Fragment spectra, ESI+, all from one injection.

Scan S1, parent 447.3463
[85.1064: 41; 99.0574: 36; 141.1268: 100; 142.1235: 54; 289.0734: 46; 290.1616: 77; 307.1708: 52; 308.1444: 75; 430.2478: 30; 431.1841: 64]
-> Best ion formula, uncertain: C28H47O4+. Much of the strong signal is not assigned to this ion. RT 903 s.

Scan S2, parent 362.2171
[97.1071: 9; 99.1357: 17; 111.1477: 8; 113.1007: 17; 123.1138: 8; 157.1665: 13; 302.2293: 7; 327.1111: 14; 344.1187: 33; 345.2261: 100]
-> Ion formula C17H32NO7+; adduct and structure open. A better scan would help confirm this. RT 911 s.

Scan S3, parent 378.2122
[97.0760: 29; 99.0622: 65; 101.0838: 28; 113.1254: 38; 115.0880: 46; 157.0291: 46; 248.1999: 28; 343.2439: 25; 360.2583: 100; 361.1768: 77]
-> Low-mass fragments fit 97.0760 C5H9N2+. Formula: undetermined. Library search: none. RT 924 s.

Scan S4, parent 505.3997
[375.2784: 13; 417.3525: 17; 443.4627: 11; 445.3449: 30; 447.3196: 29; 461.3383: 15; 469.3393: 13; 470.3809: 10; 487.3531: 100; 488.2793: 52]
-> Best ion formula, uncertain: C30H53N2O4+. A better scan would help confirm this. RT 924 s.

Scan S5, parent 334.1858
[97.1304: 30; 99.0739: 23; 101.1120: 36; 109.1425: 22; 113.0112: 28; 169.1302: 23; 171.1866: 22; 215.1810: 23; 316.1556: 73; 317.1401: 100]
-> Formula: undetermined. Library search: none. RT 927 s.

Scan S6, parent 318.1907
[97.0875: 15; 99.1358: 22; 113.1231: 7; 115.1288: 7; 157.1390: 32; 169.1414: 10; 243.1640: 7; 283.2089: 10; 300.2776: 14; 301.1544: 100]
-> Ion formula C15H28NO6+; adduct and structure open. A better scan would help confirm this. RT 928 s.

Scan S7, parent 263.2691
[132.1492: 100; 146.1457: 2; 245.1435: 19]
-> Best ion formula, uncertain: C14H35N2O2+. A better scan would help confirm this. Much of the strong signal is not assigned to this ion. RT 929 s.

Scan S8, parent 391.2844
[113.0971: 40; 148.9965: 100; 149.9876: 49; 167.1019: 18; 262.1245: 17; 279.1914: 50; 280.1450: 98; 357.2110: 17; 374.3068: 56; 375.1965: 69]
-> Best ion formula, uncertain: C24H39O4+. Much of the strong signal is not assigned to this ion. RT 933 s.

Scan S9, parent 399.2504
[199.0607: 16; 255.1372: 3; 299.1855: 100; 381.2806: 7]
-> Ion formula C18H40O7P+; adduct and structure open. A better scan would help confirm this. RT 945 s.

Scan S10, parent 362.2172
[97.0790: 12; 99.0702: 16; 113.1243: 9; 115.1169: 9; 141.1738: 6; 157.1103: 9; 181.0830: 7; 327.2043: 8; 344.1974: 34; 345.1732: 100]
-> Ion formula C17H32NO7+; adduct and structure open. A better scan would help confirm this. RT 950 s.

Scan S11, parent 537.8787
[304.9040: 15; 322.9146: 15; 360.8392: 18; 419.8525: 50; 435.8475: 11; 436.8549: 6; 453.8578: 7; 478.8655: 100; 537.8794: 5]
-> Likely inorganic or metal-containing ion. RT 953 s.

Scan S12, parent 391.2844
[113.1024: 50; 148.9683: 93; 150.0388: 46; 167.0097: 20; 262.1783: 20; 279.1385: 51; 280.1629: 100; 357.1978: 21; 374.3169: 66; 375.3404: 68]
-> Best ion formula, uncertain: C24H39O4+. A better scan would help confirm this. Much of the strong signal is not assigned to this ion. RT 956 s.

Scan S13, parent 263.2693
[104.9921: 8; 123.0804: 3; 132.1383: 100 [C7H18NO+ (loss of C7H17NO)]; 217.1592: 2; 245.1176: 2; 245.1536: 4; 245.2263: 3]
-> Best ion formula, uncertain: C14H35N2O2+. RT 966 s.

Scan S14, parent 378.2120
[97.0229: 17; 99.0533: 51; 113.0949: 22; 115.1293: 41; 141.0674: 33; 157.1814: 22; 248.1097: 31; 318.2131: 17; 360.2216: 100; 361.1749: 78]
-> Best ion formula, uncertain: C17H32NO8+. A better scan would help confirm this. RT 971 s.

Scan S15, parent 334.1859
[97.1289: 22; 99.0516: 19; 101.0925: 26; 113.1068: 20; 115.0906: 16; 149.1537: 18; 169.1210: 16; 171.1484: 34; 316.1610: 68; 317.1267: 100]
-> Low-mass fragments fit 113.1068 C6H13N2+. Formula: undetermined. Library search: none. RT 974 s.

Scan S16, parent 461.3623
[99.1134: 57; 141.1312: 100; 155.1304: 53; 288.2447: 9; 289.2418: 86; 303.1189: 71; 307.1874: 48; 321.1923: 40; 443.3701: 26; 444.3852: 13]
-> Ion formula C29H49O4+; adduct and structure open. A better scan would help confirm this. Much of the strong signal is not assigned to this ion. RT 977 s.

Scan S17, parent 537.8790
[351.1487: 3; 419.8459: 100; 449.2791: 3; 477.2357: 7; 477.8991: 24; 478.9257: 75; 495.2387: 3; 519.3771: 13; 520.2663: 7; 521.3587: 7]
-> Likely inorganic or metal-containing ion. RT 978 s.

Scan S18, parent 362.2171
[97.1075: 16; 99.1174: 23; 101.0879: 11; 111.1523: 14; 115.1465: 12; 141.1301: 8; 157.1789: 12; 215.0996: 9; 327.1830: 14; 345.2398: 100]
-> Low-mass fragments fit 99.1174 C7H15+. Formula: undetermined. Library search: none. RT 997 s.

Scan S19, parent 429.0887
[297.2771: 2; 309.2437: 2; 311.3472: 3; 319.0286: 3; 341.0200: 100 [C12H2F5N6O+ (loss of C5H9F)]; 359.0031: 12; 369.1981: 4; 383.1479: 2; 411.2919: 13; 412.3047: 4]
-> Best ion formula, uncertain: C17H11F6N6O+. RT 998 s.

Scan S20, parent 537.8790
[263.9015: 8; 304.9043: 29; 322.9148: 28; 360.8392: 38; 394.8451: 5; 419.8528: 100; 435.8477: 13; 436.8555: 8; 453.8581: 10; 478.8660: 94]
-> Likely inorganic or metal-containing ion. RT 1000 s.

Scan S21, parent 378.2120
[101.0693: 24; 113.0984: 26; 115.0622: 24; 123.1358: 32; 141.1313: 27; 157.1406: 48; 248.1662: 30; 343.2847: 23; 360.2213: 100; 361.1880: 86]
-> Formula: undetermined. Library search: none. RT 1004 s.

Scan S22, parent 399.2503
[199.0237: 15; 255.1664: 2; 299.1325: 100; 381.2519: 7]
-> Ion formula C18H40O7P+; adduct and structure open. A better scan would help confirm this. Much of the strong signal is not assigned to this ion. RT 1007 s.

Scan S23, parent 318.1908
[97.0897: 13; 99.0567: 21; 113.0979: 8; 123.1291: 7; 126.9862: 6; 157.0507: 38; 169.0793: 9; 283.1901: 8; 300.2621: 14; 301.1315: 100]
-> Ion formula C15H28NO6+; adduct and structure open. A better scan would help confirm this. RT 1010 s.

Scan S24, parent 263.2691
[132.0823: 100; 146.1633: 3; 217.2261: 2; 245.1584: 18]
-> Best ion formula, uncertain: C14H35N2O2+. A better scan would help confirm this. Much of the strong signal is not assigned to this ion. RT 1018 s.

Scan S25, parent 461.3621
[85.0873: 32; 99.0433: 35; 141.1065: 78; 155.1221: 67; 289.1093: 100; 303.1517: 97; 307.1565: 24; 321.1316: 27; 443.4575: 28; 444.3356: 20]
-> Ion formula C29H49O4+; adduct and structure open. A better scan would help confirm this. Much of the strong signal is not assigned to this ion. RT 1029 s.

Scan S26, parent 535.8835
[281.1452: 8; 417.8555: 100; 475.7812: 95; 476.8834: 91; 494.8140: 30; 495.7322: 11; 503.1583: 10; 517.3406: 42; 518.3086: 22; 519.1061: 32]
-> Likely inorganic or metal-containing ion. A better scan would help confirm this. RT 1036 s.

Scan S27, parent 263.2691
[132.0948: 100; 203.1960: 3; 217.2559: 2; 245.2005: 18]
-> Best ion formula, uncertain: C14H35N2O2+. A better scan would help confirm this. RT 1043 s.

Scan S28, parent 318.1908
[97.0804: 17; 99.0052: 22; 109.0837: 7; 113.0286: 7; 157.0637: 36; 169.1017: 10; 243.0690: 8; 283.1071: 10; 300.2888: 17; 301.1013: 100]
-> Ion formula C15H28NO6+; adduct and structure open. A better scan would help confirm this. Much of the strong signal is not assigned to this ion. RT 1045 s.

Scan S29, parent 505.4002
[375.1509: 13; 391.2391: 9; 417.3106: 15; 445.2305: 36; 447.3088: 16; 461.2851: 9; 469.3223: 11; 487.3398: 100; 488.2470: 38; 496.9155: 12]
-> Best ion formula, uncertain: C30H53N2O4+. A better scan would help confirm this. RT 1057 s.

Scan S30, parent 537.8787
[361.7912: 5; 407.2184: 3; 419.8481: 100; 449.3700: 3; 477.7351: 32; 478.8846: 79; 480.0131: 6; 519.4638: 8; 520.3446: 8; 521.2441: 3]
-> Likely inorganic or metal-containing ion. RT 1060 s.

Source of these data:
MS platform: LTQ Velos ETD
Study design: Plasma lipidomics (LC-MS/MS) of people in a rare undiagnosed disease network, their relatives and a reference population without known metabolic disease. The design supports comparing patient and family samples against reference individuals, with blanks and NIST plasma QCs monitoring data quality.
Method: LC-MS/MS lipidomics positive mode
Run type: blank
Project: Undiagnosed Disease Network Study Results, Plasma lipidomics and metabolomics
